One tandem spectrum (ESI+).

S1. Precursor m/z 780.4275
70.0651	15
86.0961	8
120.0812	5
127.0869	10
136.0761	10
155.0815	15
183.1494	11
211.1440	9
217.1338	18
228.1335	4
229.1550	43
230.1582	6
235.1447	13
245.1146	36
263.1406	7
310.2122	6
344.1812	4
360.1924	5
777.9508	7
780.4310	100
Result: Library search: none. Formula: undetermined. Low-mass fragments fit 155.0815 C7H11N2O2+, 136.0761 C8H10NO+, 127.0869 C6H11N2O+, 86.0961 C5H12N+, 70.0651 C4H8N+. Possible markers: 136.0761 (tyrosine immonium), 86.0961 (leucine or isoleucine immonium), 70.0651 (proline immonium). Eluted at 8.1 min.

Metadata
Instrument: impact
Sample: extract: solid-phase extraction; time: 24 h; run type: medium control; medium: LB; treatment: untreated control
Project: Burkholderia trimethoprim LB
Repository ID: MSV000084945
